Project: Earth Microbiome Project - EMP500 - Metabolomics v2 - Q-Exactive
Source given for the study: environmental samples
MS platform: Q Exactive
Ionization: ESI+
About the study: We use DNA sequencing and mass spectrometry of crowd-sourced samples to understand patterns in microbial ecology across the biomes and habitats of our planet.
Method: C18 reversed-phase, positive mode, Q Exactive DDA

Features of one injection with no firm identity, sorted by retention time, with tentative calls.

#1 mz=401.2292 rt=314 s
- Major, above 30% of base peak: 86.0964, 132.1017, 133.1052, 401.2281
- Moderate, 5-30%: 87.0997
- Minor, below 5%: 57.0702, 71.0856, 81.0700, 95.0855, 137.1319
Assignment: Fragments with one fitting formula: 132.1017 C6H14NO2+, 86.0964 C5H12N+. Often a marker: 86.0964 (leucine or isoleucine immonium); isomers are possible.

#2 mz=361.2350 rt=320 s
- Major, above 30% of base peak: 265.1793 [C16H25O3+ (loss of C4H9NaO)], 361.2350 [C20H34NaO4+ (precursor)]
- Moderate, 5-30%: 67.0544 [C5H7+], 71.0859 [C5H11+], 81.0700 [C6H9+], 93.0697 [C7H9+], 95.0855 [C7H11+], 105.0695 [C8H9+], 121.1007 [C9H13+], 123.0803 [C8H11O+], 145.1009 [C11H13+], 305.2102 [C19H29O3+ (loss of CH5NaO)], 343.2241 [C20H32NaO3+ (loss of H2O)]
- Minor, below 5%: 119.0857 [C9H11+]
Assignment: Best ion formula, uncertain: C20H34NaO4+.

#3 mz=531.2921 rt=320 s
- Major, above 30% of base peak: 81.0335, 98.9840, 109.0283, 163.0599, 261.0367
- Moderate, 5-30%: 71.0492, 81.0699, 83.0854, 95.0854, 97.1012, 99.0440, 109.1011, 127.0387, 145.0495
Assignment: Fragments with one fitting formula: 145.0495 C6H9O4+, 127.0387 C6H7O3+, 109.1011 C8H13+, 109.0283 C6H5O2+, 99.0440 C5H7O2+, 97.1012 C7H13+, 95.0854 C7H11+, 83.0854 C6H11+, 81.0699 C6H9+, 81.0335 C5H5O+, 71.0492 C4H7O+. Tentative formulas, best first: C28H44NaO8+ (score 0.30, explains 98%).

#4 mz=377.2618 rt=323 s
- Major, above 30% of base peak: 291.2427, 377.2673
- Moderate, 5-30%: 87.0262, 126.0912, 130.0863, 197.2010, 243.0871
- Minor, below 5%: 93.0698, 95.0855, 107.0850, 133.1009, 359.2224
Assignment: Fragments with one fitting formula: 130.0863 C6H12NO2+, 126.0912 C7H12NO+. Tentative formulas, best first: C22H37N2OS+ (score 0.28, explains 73%).

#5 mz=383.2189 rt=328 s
- Major, above 30% of base peak: 365.2080 [C22H30NaO3+ (loss of H2O)], 383.2190 [C22H32NaO4+ (precursor)]
- Moderate, 5-30%: 69.0699 [C5H9+], 81.0700 [C6H9+], 86.0964, 323.3405
- Minor, below 5%: 60.9185, 62.0051, 187.1733
Assignment: Tentatively Iloprost, CC#CCC(C)C(O)C=CC1C(O)CC2CC(=CCCCC(=O)O)CC21 (C22H32O4, [M+Na]+). This scan alone may not settle the call.
Chance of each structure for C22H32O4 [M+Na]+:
Iloprost, CC#CCC(C)C(O)C=CC1C(O)CC2CC(=CCCCC(=O)O)CC21, p=0.63
O=C(O)CCCC=C1CC2CC(O)C(C#CC(O)C3CCCCC3)C2C1, p=0.10
CC#CCC(C)CC=C(O)C1C(O)CC2C=C(CCCCC(=O)O)CC21, p=0.04
O=C(O)CCCC=C1CC2C1CCC(O)C2C#CCC1(O)CCCCC1, p=0.04
other, p=0.19

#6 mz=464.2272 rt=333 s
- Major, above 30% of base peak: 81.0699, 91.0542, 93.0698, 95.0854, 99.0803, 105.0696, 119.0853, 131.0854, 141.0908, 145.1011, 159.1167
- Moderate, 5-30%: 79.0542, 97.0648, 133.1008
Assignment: Tentative formulas, best first: C24H34NO8+ (score 0.84, explains 100%). The first would be C24H30O8 as [M+NH4]+. Under C24H34NO8+: fragment formulas: 159.1167 C12H15+, 145.1011 C11H13+, 141.0908 C8H13O2+, 133.1008 C10H13+, 131.0854 C10H11+, 119.0853 C9H11+, 105.0696 C8H9+, 99.0803 C6H11O+, 97.0648 C6H9O+, 95.0854 C7H11+, 93.0698 C7H9+, 91.0542 C7H7+, 81.0699 C6H9+, 79.0542 C6H7+.

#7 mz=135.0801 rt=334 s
- Major, above 30% of base peak: 107.0854 [C8H11+ (loss of CO)]
- Moderate, 5-30%: 91.0541 [C7H7+ (loss of C2H4O)], 105.0698 [C8H9+ (loss of CH2O)], 109.0646 [C7H9O+ (loss of C2H2)], 135.0802 [C9H11O+ (precursor)]
- Minor, below 5%: 79.0543 [C6H7+ (loss of C3H4O)]
Assignment: Likely formula C9H10O ([M+H]+, ion C9H11O+). Class: Benzene and substituted derivatives.
Chance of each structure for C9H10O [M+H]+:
3,4-Dimethylbenzaldehyde, Cc1ccc(C=O)cc1C, p=0.15
2,4-Dimethylbenzaldehyde, Cc1ccc(C=O)c(C)c1, p=0.07
3,5-Dimethylbenzaldehyde, Cc1cc(C)cc(C=O)c1, p=0.04
other, p=0.74

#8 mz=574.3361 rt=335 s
- Major, above 30% of base peak: 81.0699 [C6H9+], 91.0541 [C7H7+], 93.0698 [C7H9+], 95.0855 [C7H11+], 105.0699 [C8H9+], 107.0854 [C8H11+], 109.1010 [C8H13+], 119.0853 [C9H11+], 121.1011 [C9H13+], 123.1168 [C9H15+], 131.0855 [C10H11+], 133.1010 [C10H13+], 145.1011 [C11H13+], 159.1167 [C12H15+]
Assignment: Best ion formula, uncertain: C32H48NO8+.

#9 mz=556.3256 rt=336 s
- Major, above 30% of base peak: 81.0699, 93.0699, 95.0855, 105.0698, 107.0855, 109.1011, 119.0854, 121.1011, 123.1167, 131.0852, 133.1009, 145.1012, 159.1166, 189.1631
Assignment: Tentative formulas, best first: C32H46NO7+ (score 0.68, explains 100%). Under C32H46NO7+: fragment formulas: 189.1631 C14H21+, 159.1166 C12H15+, 145.1012 C11H13+, 133.1009 C10H13+, 131.0852 C10H11+, 123.1167 C9H15+, 121.1011 C9H13+, 119.0854 C9H11+, 109.1011 C8H13+, 107.0855 C8H11+, 105.0698 C8H9+, 95.0855 C7H11+, 93.0699 C7H9+, 81.0699 C6H9+.

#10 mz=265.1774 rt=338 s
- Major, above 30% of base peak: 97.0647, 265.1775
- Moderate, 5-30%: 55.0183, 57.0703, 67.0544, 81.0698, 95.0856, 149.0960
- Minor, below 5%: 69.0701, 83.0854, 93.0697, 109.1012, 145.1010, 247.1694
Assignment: Fragments with one fitting formula: 109.1012 C8H13+, 97.0647 C6H9O+, 95.0856 C7H11+, 83.0854 C6H11+, 81.0698 C6H9+, 69.0701 C5H9+, 67.0544 C5H7+, 57.0703 C4H9+, 55.0183 C3H3O+. Tentative formulas, best first: C14H26NaO3+ (score 0.11, explains 88%).

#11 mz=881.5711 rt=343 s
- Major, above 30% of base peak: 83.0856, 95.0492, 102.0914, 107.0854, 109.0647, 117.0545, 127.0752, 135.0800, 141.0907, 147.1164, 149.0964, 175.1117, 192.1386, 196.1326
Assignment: Fragments with one fitting formula: 149.0964 C10H13O+, 147.1164 C11H15+, 141.0907 C8H13O2+, 127.0752 C7H11O2+, 117.0545 C5H9O3+, 109.0647 C7H9O+, 107.0854 C8H11+, 102.0914 C5H12NO+, 95.0492 C6H7O+, 83.0856 C6H11+.

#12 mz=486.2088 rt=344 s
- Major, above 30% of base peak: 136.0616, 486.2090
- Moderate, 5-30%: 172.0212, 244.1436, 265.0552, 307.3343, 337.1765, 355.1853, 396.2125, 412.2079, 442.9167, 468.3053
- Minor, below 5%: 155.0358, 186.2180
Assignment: Losses from the precursor: C2H2O3 to 412.2079. Fragments with one fitting formula: 136.0616 C5H6N5+. Often a marker: 136.0616 (protonated adenine); isomers are possible. Tentative formulas, best first: C22H28N7O6+ (score 0.09, explains 76%).

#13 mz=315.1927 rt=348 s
- Major, above 30% of base peak: 315.1925 [C18H28NaO3+ (precursor)]
- Moderate, 5-30%: 81.0698 [C6H9+], 95.0853 [C7H11+], 105.0698 [C8H9+], 119.0851 [C9H11+], 297.1824 [C18H26NaO2+ (loss of H2O)]
- Minor, below 5%: 67.0546 [C5H7+], 91.0540 [C7H7+], 93.0697 [C7H9+], 99.0802 [C6H11O+], 131.0850 [C10H11+], 133.1009 [C10H13+], 145.1008 [C11H13+], 157.1010 [C12H13+]
Assignment: Best ion formula, uncertain: C18H28NaO3+.

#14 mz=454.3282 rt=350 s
- Major, above 30% of base peak: 104.1068 [C5H14NO+]
- Moderate, 5-30%: 86.0965 [C5H12N+], 124.9996 [C2H6O4P+], 184.0730 [C5H15NO4P+], 299.2575 [C18H35O3+], 454.3279 [C22H49NO6P+ (precursor)]
- Minor, below 5%: 60.0811 [C3H10N+]
Assignment: Probably LPC O-14:0, C22H48NO6P, as [M+H]+.

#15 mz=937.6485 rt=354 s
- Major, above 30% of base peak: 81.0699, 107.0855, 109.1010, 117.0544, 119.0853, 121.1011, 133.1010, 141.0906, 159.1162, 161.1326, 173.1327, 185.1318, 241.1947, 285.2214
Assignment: Fragments with one fitting formula: 173.1327 C13H17+, 161.1326 C12H17+, 159.1162 C12H15+, 133.1010 C10H13+, 121.1011 C9H13+, 119.0853 C9H11+, 117.0544 C5H9O3+, 109.1010 C8H13+, 107.0855 C8H11+, 81.0699 C6H9+.

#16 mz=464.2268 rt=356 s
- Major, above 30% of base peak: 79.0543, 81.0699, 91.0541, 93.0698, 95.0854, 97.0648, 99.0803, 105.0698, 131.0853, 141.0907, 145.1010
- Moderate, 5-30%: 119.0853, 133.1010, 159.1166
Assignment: Tentative formulas, best first: C24H34NO8+ (score 0.73, explains 100%). The first would be C24H30O8 as [M+NH4]+. Under C24H34NO8+: fragment formulas: 159.1166 C12H15+, 145.1010 C11H13+, 141.0907 C8H13O2+, 133.1010 C10H13+, 131.0853 C10H11+, 119.0853 C9H11+, 105.0698 C8H9+, 99.0803 C6H11O+, 97.0648 C6H9O+, 95.0854 C7H11+, 93.0698 C7H9+, 91.0541 C7H7+, 81.0699 C6H9+, 79.0543 C6H7+.

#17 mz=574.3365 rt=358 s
- Major, above 30% of base peak: 81.0699 [C6H9+], 91.0541 [C7H7+], 93.0698 [C7H9+], 95.0854 [C7H11+], 105.0697 [C8H9+], 107.0854 [C8H11+], 119.0853 [C9H11+], 121.1010 [C9H13+], 123.1166 [C9H15+], 131.0854 [C10H11+], 133.1009 [C10H13+], 145.1010 [C11H13+], 147.1165 [C11H15+], 159.1166 [C12H15+]
Assignment: Best ion formula, uncertain: C32H48NO8+.

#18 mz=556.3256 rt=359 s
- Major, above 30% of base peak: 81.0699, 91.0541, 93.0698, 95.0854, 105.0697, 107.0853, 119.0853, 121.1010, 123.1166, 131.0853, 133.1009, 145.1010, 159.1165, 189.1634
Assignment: Tentative formulas, best first: C32H46NO7+ (score 0.69, explains 100%). Under C32H46NO7+: peaks explained: 189.1634 C14H21+, 159.1165 C12H15+, 145.1010 C11H13+, 133.1009 C10H13+, 131.0853 C10H11+, 123.1166 C9H15+, 121.1010 C9H13+, 119.0853 C9H11+, 107.0853 C8H11+, 105.0697 C8H9+, 95.0854 C7H11+, 93.0698 C7H9+, 91.0541 C7H7+, 81.0699 C6H9+.

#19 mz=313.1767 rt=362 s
- Major, above 30% of base peak: 57.0339 [C3H5O+], 57.0703 [C4H9+], 71.0857 [C5H11+], 85.1012 [C6H13+], 95.0854 [C7H11+], 313.1770 [C18H26NaO3+ (precursor)]
- Moderate, 5-30%: 67.0545 [C5H7+], 69.0701 [C5H9+], 81.0699 [C6H9+], 83.0856 [C6H11+], 97.1010 [C7H13+], 109.1010 [C8H13+], 123.1166 [C9H15+], 257.2472
Assignment: Best ion formula, uncertain: C18H26NaO3+. Another ion of the same compound would help confirm this.

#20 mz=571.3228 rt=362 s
- Major, above 30% of base peak: 69.0700 [C5H9+], 83.0856 [C6H11+], 97.1010 [C7H13+], 98.9840 [H4O4P+], 261.0354
- Moderate, 5-30%: 57.0703 [C4H9+], 71.0857 [C5H11+], 81.0336 [C5H5O+], 81.0698 [C6H9+], 109.0282 [C6H5O2+], 109.1011 [C8H13+], 111.1166 [C8H15+], 127.0391 [C6H7O3+], 173.0208 [C3H10O6P+]
Assignment: Best ion formula, uncertain: C26H52O11P+.

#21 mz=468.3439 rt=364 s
- Major, above 30% of base peak: 104.1068 [C5H14NO+]
- Moderate, 5-30%: 86.0964 [C5H12N+], 124.9997 [C2H6O4P+], 184.0730 [C5H15NO4P+], 468.3448 [C23H51NO6P+ (precursor)]
- Minor, below 5%: 60.0812
Assignment: Probably LPC O-15:0, C23H50NO6P, as [M+H]+.

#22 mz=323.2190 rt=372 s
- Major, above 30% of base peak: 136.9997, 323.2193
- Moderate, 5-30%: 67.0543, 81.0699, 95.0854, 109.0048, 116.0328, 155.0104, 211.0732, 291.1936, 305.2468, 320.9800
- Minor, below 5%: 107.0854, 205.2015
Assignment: Best ion formula, uncertain: C17H32NaO4+. Another ion of the same compound would help confirm this.

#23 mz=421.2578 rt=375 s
- Major, above 30% of base peak: 151.1116 [C10H15O+], 265.1794 [C16H25O3+], 295.2264 [C18H31O3+]
- Moderate, 5-30%: 123.0805 [C8H11O+], 152.1194, 277.2159 [C18H29O2+], 293.2104 [C18H29O3+], 294.2187 [C18H30O3+•], 385.2343, 421.2570 [C24H37O6+ (precursor)]
- Minor, below 5%: 95.0855, 121.1010, 135.1165, 165.1276
Assignment: Best ion formula, uncertain: C24H37O6+.

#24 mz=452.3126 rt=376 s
- Major, above 30% of base peak: 62.0604 [C2H8NO+], 98.9840 [H4O4P+], 173.0208 [C3H10O6P+]
- Moderate, 5-30%: 57.0703 [C4H9+], 69.0701 [C5H9+], 71.0859 [C5H11+], 83.0856 [C6H11+], 85.1010 [C6H13+], 89.0595, 95.0853 [C7H11+], 97.1010 [C7H13+], 111.1166 [C8H15+], 155.0100 [C3H8O5P+], 409.2704 [C20H42O6P+ (loss of C2H5N)]
Assignment: Best ion formula, uncertain: C22H47NO6P+. This scan alone may not settle the call.

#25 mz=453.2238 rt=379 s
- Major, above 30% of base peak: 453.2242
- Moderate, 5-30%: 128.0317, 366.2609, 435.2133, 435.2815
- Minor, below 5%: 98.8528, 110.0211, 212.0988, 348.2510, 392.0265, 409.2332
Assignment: Best ion formula, uncertain: C25H34NaO6+.

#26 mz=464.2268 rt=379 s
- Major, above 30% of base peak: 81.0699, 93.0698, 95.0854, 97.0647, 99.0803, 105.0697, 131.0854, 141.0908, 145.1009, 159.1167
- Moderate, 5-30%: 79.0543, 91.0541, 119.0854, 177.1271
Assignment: Tentative formulas, best first: C24H34NO8+ (score 0.73, explains 100%). The first would be C24H30O8 as [M+NH4]+. Under C24H34NO8+: fragments: 177.1271 C12H17O+, 159.1167 C12H15+, 145.1009 C11H13+, 141.0908 C8H13O2+, 131.0854 C10H11+, 119.0854 C9H11+, 105.0697 C8H9+, 99.0803 C6H11O+, 97.0647 C6H9O+, 95.0854 C7H11+, 93.0698 C7H9+, 91.0541 C7H7+, 81.0699 C6H9+, 79.0543 C6H7+.

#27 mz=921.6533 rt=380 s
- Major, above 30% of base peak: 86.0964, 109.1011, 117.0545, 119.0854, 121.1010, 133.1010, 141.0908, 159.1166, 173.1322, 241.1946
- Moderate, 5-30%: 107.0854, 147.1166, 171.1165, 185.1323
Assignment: Fragments with one fitting formula: 173.1322 C13H17+, 171.1165 C13H15+, 159.1166 C12H15+, 147.1166 C11H15+, 141.0908 C8H13O2+, 133.1010 C10H13+, 121.1010 C9H13+, 119.0854 C9H11+, 117.0545 C5H9O3+, 109.1011 C8H13+, 107.0854 C8H11+, 86.0964 C5H12N+. Often a marker: 86.0964 (leucine or isoleucine immonium); isomers are possible.

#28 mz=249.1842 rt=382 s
- Major, above 30% of base peak: 193.1221 [C12H17O2+ (piece *c1cc(C(C)=O)cc(C(C)(C)C)c1O)], 249.1847 [C16H25O2+ (precursor)]
- Moderate, 5-30%: 57.0703 [C4H9+ (piece *C(C)(C)C)], 137.0595 [C8H9O2+]
Assignment: [M+H]+ of C16H24O2, probably 3',5'-Bis(tert-butyl)-4'-hydroxyacetophenone, CC(=O)c1cc(C(C)(C)C)c(O)c(C(C)(C)C)c1.
Chance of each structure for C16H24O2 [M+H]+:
3',5'-Bis(tert-butyl)-4'-hydroxyacetophenone, CC(=O)c1cc(C(C)(C)C)c(O)c(C(C)(C)C)c1, p=0.76
1-(3,5-ditert-butyl-2-hydroxyphenyl)ethanone, CC(=O)c1cc(C(C)(C)C)cc(C(C)(C)C)c1O, p=0.03
7-tert-butyl-2,2,8-trimethyl-3,4-dihydrochromen-6-ol, Cc1c2c(cc(O)c1C(C)(C)C)CCC(C)(C)O2, p=0.03
other, p=0.18

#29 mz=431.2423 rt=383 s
- Major, above 30% of base peak: 106.0497, 145.0605, 153.0546 [C8H9O3+]
- Moderate, 5-30%: 81.0700 [C6H9+], 95.0857 [C7H11+], 107.0857 [C8H11+], 109.1009 [C8H13+], 119.0853 [C9H11+], 121.1012 [C9H13+], 159.1172 [C12H15+], 280.2635, 326.2678, 395.2203 [C25H31O4+ (loss of 2 H2O)], 413.2297
Assignment: Ion formula C25H35O6+; adduct and structure open.
